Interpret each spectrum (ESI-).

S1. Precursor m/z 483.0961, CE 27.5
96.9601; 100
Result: Ranked ion formulas (unconfirmed): C21H23O11S- (score 0.51, explains 85%). Top candidate: [M-H]- of C21H24O11S. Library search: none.

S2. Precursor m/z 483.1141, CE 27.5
71.0138; 3 (C3H3O2-)
107.0138; 6
111.0088; 5 (C5H3O3-)
123.0087; 6
124.0169; 3
125.0244; 35 (C6H5O3-)
127.0035; 2 (C5H3O4-)
136.9880; 3
139.0037; 11
140.0116; 9 (C6H4O4-•)
151.0036; 5
153.0193; 8 (C7H5O4-)
154.0270; 6 (C7H6O4-•)
155.0351; 3 (C7H7O4-)
168.0063; 10 (C7H4O5-•)
169.0141; 43 (C7H5O5-)
169.0503; 3 (C8H9O4-)
183.0300; 3 (C8H7O5-)
297.0611; 5 (C13H13O8-)
313.0562; 7 (C13H13O9-)
483.1143; 100 (C21H23O13- (precursor))
Result: [M-H]- of C21H24O13; a weak lead is COc1cc(OC2OC(COC(=O)c3cc(O)c(O)c(O)c3)C(O)C(O)C2O)cc(O)c1OC or something close to it. Class: Organooxygen compounds.
Chance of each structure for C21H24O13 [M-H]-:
COc1cc(OC2OC(COC(=O)c3cc(O)c(O)c(O)c3)C(O)C(O)C2O)cc(O)c1OC, p=0.08
COc1cc(OC2OC(COC(=O)c3cc(O)c(O)c(O)c3)C(O)C(O)C2O)cc(OC)c1O, p=0.03
none of these, p=0.89

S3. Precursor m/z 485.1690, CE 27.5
79.9574; 4
96.9601; 100 (HO4S-)
Result: C19H33O12S-; most likely C19H34O12S as [M-H]-. No structure assigned.

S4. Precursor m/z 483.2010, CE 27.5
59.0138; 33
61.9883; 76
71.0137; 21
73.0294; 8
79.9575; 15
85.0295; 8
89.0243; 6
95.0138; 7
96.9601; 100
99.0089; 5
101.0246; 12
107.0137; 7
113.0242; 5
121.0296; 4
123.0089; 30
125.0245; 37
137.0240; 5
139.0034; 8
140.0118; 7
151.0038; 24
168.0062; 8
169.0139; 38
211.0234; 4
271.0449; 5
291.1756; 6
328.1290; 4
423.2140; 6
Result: Small ions: 125.0245 C6H5O3-, 113.0242 C5H5O3-, 101.0246 C4H5O3-, 99.0089 C4H3O3-, 95.0138 C5H3O2-, 89.0243 C3H5O3-, 85.0295 C4H5O2-, 73.0294 C3H5O2-, 71.0137 C3H3O2-, 59.0138 C2H3O2-. No confident formula. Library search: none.

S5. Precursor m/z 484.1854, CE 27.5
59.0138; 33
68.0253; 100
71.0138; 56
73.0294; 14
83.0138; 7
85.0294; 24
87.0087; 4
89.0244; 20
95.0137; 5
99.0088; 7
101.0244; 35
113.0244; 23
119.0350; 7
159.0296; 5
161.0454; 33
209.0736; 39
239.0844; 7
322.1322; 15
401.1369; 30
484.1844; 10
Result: Losses from the precursor: C6H10O5 to 322.1322. Small ions: 113.0244 C5H5O3-, 101.0244 C4H5O3-, 99.0088 C4H3O3-, 89.0244 C3H5O3-, 85.0294 C4H5O2-, 83.0138 C4H3O2-, 73.0294 C3H5O2-, 71.0138 C3H3O2-, 68.0253 C2H2N3-, 59.0138 C2H3O2-. Possible markers: 113.0244 (hexuronic acid or hexose fragment), 89.0244 (lactate). No confident formula. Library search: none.

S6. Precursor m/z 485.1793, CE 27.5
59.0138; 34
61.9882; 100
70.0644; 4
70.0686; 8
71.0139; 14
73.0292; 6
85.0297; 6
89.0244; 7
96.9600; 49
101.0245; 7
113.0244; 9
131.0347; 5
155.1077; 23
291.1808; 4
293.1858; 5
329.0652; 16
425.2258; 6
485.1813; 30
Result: Small ions: 113.0244 C5H5O3-, 101.0245 C4H5O3-, 89.0244 C3H5O3-, 85.0297 C4H5O2-, 73.0292 C3H5O2-, 71.0139 C3H3O2-, 59.0138 C2H3O2-. No confident formula. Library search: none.

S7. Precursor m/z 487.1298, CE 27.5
59.0137; 25 (C2H3O2-)
68.9980; 6 (C3HO2-)
71.0138; 13 (C3H3O2-)
85.0296; 8 (C4H5O2-)
87.0087; 10 (C3H3O3-)
89.0244; 17 (C3H5O3-)
93.0344; 4 (C6H5O-)
101.0244; 49 (C4H5O3-)
102.0561; 14
113.0245; 7 (C5H5O3-)
128.0354; 14
145.0142; 100 (C5H5O5-)
145.0618; 19
146.0459; 47
191.0560; 81 (C7H11O6-)
295.1031; 71 (C11H19O9-)
Result: C17H27O16-; most likely C17H28O16 as [M-H]-. No structure assigned.

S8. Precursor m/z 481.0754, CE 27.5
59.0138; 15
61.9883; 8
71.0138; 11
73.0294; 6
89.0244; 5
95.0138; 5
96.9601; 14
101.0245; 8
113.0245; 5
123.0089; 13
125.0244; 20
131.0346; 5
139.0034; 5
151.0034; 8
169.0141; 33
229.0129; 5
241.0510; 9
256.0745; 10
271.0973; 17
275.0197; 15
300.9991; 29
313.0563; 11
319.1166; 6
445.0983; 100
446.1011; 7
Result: Losses from the precursor: HCl to 445.0983. Small ions: 125.0244 C6H5O3-, 101.0245 C4H5O3-, 89.0244 C3H5O3-, 73.0294 C3H5O2-, 71.0138 C3H3O2-, 59.0138 C2H3O2-. No confident formula. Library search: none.

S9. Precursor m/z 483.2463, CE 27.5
59.0138; 66 (C2H3O2-)
61.9883; 5
71.0138; 39 (C3H3O2-)
73.0294; 15 (C3H5O2-)
79.9572; 4
83.0139; 9 (C4H3O2-)
85.0295; 20 (C4H5O2-)
89.0245; 7 (C3H5O3-)
96.9599; 9
99.0087; 7 (C4H3O3-)
101.0244; 40 (C4H5O3-)
113.0244; 17 (C5H5O3-)
131.0350; 37 (C5H7O4-)
161.0454; 12 (C6H9O5-)
179.1079; 4 (C11H15O2-)
277.1798; 4
283.0977; 7
291.1812; 100 (C14H27O6-)
292.1840; 5
311.0920; 12
313.0981; 7
326.1161; 12
328.1224; 7
341.1384; 9
343.1439; 6
423.2232; 47 (C19H35O10- loss of C2H4O2)
Result: C21H39O12-; most likely C19H36O10 as [M+CH3COO]-. No structure assigned. Class: Fatty Acyls.
Chance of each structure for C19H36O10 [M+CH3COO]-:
CCCCCCCCOC1OC(COC2OCC(O)C(O)C2O)C(O)C(O)C1O, p=0.10
none of these, p=0.90

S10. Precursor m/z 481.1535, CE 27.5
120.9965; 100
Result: Ranked ion formulas (unconfirmed): C23H29O9S- (score 0.48, explains 81%). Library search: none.

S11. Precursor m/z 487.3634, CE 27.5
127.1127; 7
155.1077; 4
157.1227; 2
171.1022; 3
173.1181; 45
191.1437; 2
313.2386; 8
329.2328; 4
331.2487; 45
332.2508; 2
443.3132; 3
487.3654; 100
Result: Ranked ion formulas (unconfirmed): C27H51O7- (score 0.84, explains 65%). Under C27H51O7-: main product ions: 331.2487 C18H35O5-, 329.2328 C18H33O5-, 313.2386 C18H33O4-, 191.1437 C13H19O-, 173.1181 C9H17O3-, 171.1022 C9H15O3-, 155.1077 C9H15O2-, 127.1127 C8H15O-. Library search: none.

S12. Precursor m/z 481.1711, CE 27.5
59.0137; 7 (C2H3O2-)
61.9883; 8
71.0138; 5 (C3H3O2-)
96.9600; 8
123.0088; 6
125.0243; 6 (C6H5O3-)
169.0143; 10 (C7H5O5-)
213.0554; 9 (C13H9O3-)
229.0149; 4
241.0506; 59 (C14H9O4-)
256.0741; 41 (C15H12O4-•)
271.0974; 100 (C16H15O4-)
272.1007; 5
275.0193; 16 (C13H7O7-)
300.9988; 32
319.1180; 18
445.0970; 19
Result: C23H29O11-; most likely C23H30O11 as [M-H]-. No structure assigned. Class: Stilbenes.
Chance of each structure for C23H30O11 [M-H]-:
COc1cc(C(CO)C(O)c2ccc(OC3OC(CO)C(O)C(O)C3O)c(OC)c2)ccc1O, p=0.19
COc1cc(C(O)C(CO)c2ccc(OC3OC(CO)C(O)C(O)C3O)c(OC)c2)ccc1O (in silico), p=0.07
none of these, p=0.74

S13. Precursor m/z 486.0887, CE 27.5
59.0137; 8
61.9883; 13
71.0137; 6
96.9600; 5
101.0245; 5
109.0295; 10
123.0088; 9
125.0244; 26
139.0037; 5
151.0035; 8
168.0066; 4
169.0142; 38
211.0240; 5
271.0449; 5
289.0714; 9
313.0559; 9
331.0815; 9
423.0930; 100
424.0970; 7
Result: Small ions: 125.0244 C6H5O3-, 109.0295 C6H5O2-, 71.0137 C3H3O2-, 59.0137 C2H3O2-. No confident formula. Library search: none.

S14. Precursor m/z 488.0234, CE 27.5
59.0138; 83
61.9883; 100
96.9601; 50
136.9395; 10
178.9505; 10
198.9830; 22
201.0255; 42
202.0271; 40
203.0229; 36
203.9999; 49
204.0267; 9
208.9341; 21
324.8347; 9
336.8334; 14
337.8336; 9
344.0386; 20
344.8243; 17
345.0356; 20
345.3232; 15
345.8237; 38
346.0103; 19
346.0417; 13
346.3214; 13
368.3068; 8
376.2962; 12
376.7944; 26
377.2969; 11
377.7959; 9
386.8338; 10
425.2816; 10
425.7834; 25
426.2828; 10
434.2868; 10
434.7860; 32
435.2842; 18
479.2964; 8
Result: Small ions: 59.0138 C2H3O2-. Ranked ion formulas (unconfirmed): C20H14N3O8S2- (score 0.22, explains 62%). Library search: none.

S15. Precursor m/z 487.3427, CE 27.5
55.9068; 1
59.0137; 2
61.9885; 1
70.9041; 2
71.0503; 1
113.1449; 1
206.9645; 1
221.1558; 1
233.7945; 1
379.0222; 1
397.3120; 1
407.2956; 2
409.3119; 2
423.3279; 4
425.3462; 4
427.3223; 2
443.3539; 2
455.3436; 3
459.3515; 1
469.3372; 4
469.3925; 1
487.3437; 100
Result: Losses from the precursor: CO2 to 443.3539, C2H4O2 to 427.3223, CH2O2 + H2O to 423.3279. Small ions: 71.0503 C4H7O-, 59.0137 C2H3O2-. No confident formula. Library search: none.

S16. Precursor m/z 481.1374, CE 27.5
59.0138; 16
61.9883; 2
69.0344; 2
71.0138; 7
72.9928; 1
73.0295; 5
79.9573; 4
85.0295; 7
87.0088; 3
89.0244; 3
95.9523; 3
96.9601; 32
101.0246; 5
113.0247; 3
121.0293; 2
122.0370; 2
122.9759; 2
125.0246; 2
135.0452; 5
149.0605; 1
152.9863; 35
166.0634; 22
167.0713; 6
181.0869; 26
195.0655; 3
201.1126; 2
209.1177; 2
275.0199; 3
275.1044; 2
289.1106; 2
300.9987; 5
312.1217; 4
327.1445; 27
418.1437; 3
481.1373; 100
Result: Small ions: 125.0246 C6H5O3-, 113.0247 C5H5O3-, 101.0246 C4H5O3-, 89.0244 C3H5O3-, 87.0088 C3H3O3-, 85.0295 C4H5O2-, 73.0295 C3H5O2-, 71.0138 C3H3O2-, 59.0138 C2H3O2-. No confident formula. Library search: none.

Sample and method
Organism listed for the study: Camellia sinensis
MS platform: Q Exactive
Data set: Reference metabolome of Camellia sinensis, several tissues, redundant spectra removed
